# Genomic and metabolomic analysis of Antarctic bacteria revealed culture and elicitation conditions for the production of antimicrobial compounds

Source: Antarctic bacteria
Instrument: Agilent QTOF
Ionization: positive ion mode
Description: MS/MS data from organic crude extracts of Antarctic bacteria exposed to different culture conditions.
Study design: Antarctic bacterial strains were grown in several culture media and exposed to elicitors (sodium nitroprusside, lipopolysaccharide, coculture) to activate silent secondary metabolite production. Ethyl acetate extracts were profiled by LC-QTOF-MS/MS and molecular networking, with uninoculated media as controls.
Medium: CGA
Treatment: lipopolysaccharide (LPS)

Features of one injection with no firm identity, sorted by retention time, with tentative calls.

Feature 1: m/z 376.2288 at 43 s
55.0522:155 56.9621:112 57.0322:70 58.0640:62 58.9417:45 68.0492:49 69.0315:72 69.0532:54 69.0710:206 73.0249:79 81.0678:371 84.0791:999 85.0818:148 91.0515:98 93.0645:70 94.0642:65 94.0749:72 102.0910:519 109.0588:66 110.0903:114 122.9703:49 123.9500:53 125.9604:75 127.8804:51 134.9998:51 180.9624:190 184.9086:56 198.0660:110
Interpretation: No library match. Candidate ion formulas, none certain: C16H35NNaO7+, score 0.74. Top candidate: [M+Na]+ of C16H35NO7. If C16H35NNaO7+: assigned ions: 102.0910 C5H12NO+, 94.0642 C6H8N+, 84.0791 C5H10N+, 69.0710 C5H9+, 69.0315 C2H6NaO+, 68.0492 C4H6N+, 58.0640 C3H8N+, 57.0322 C3H5O+.

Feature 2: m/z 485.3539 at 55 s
57.0302:97 57.0700:259[C4H9+] 58.0633:406[C3H8N+] 60.0452:56[C2H6NO+] 72.0429:65[C3H6NO+] 81.0700:486[C6H9+] 82.0500:118 82.0716:155 84.0802:616[C5H10N+] 95.0839:92[C7H11+] 102.0904:999[C5H12NO+] 103.0929:107 105.0663:50[C3H9N2O2+] 123.0859:52 123.1173:157[C9H15+] 128.1037:153 141.1167:40 145.0465:53 184.1645:68 394.9999:58
Interpretation: Ion C26H49N2O6+, likely [M+H]+ of C26H48N2O6; structure open. (p = 0.75).
Structure candidates for C26H48N2O6 [M+H]+, most likely first: CC1(C)CC(OC(=O)CCC(=O)OC2CC(C)(C)N(CCO)C(C)(C)C2)CC(C)(C)N1CCO: 0.28 | CC1(C)CC(OC(=O)CCCCCCC(=O)OC2CC(C)(C)N(O)C(C)(C)C2)CC(C)(C)N1O: 0.04 | CC1(C)CC(C(CC(=O)O)(C(=O)O)C2CC(C)(C)N(CCO)C(C)(C)C2)CC(C)(C)N1CCO: 0.03 | CC(O)N1C(C)(C)CC(OC(=O)CCC(=O)OC2CC(C)(C)N(C(C)O)C(C)(C)C2)CC1(C)C: 0.03 | none of these: 0.62

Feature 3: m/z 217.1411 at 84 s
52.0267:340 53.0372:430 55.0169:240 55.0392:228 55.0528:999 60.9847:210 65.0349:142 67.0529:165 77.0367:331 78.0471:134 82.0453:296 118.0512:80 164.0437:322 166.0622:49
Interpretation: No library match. No formula scored well. Fragments with one fitting formula: 55.0528 C4H7+, 55.0169 C3H3O+.

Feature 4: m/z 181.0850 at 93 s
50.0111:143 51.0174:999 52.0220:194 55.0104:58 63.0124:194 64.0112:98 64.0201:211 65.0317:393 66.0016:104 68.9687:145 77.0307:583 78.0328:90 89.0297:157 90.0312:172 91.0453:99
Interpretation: Ion formula probably C10H13O3+. Much of the strong signal is not assigned to this ion.

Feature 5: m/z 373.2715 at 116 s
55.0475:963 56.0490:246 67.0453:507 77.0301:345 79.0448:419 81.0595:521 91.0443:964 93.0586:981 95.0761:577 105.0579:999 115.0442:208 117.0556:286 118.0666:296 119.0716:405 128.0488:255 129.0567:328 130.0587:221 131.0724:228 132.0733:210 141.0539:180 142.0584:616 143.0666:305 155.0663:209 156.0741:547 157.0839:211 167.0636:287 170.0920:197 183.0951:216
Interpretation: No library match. No formula scored well.

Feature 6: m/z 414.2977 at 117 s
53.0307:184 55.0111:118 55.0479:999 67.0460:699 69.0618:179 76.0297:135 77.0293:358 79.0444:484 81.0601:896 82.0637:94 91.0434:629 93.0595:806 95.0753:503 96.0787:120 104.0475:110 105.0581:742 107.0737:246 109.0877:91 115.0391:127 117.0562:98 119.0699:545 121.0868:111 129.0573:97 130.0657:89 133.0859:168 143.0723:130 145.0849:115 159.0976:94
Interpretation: Ion formula C26H40NO3+; adduct and structure open. A better scan would help confirm this. Much of the strong signal is not assigned to this ion.
